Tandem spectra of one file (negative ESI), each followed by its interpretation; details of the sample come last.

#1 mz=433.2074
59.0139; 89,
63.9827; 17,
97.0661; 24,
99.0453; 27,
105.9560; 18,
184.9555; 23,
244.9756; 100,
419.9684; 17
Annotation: Ion formula probably C20H33O10-. A better scan would help confirm this. Much of the strong signal is not assigned to this ion. The spectrum may be mixed. Retention 19.4 min. Energy setting: 30.

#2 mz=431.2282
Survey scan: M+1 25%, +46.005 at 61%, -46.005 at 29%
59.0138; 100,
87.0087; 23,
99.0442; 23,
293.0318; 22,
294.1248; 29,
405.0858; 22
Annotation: Ion formula C21H35O9-; adduct and structure open. A better scan would help confirm this. Retention 19.4 min. Energy setting: 30.
Assigned peaks: m/z 59.0138 C2H3O2-; m/z 87.0087 C3H3O3-; m/z 99.0442 C5H7O2-

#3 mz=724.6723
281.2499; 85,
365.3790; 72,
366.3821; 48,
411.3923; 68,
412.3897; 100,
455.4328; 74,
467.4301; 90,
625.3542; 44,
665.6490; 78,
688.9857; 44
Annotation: Ion formula probably C45H88NO5-. The selected precursor is its M+2 isotope peak. Retention 19.4 min. Energy setting: 30.

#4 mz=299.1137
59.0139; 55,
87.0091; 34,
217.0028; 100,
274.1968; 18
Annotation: Ion formula probably C14H19O7-. A better scan would help confirm this. The spectrum may be mixed. Retention 19.4 min. Energy setting: 30.

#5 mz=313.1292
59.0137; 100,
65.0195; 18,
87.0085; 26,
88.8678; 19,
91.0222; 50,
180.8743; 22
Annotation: Ion formula probably C15H21O7-. This ion alone may not settle the call. The spectrum may be mixed. Retention 19.4 min. Energy setting: 30.
Assigned peaks: m/z 59.0137 C2H3O2-; m/z 87.0085 C3H3O3-

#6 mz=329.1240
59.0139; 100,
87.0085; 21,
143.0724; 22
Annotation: Ion formula probably C15H21O8-. A better scan would help confirm this. The spectrum may be mixed. Retention 19.4 min. Energy setting: 30.
Assigned peaks: m/z 59.0139 C2H3O2-; m/z 87.0085 C3H3O3-

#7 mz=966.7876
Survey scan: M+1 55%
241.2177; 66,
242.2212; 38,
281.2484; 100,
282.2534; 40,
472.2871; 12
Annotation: C57H109NO8P-; most likely C57H110NO8P as [M-H]-. No structure assigned. Class: Glycerophospholipids. A better scan would help confirm this. Retention 19.4 min. Energy setting: 30.
Assigned peaks: m/z 241.2177 C15H29O2-; m/z 281.2484 C18H33O2-
Structure candidates for C57H110NO8P [M-H]-, most likely first: CCCCCCC=CCCCCCCCCCC(=O)OC(COC=CCCCCCCCCCCCCCCCC)COP(=O)(O)OCCNC(=O)CCCCCCCCCCCCCCC: 0.25; not listed: 0.75

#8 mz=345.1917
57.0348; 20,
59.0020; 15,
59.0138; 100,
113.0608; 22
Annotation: Ion formula probably C17H29O7-. The spectrum may be mixed. Retention 19.4 min. Energy setting: 30.
Assigned peaks: m/z 57.0348 C3H5O-; m/z 59.0138 C2H3O2-; m/z 113.0608 C6H9O2-

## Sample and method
Species: Caenorhabditis elegans
Mass spectrometer: Thermo Orbitrap ID-X Tribrid
Study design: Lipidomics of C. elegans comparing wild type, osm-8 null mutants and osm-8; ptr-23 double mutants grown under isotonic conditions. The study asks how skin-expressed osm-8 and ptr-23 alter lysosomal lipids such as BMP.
Sample: time: day 1 adult; genotype: osm-8(dr170) ptr-23(dr180) double mutant; material: whole worms (day 1 adults); method: negative mode lipidomics, C18; medium: NGM plates with OP50, 51 mM NaCl
Project: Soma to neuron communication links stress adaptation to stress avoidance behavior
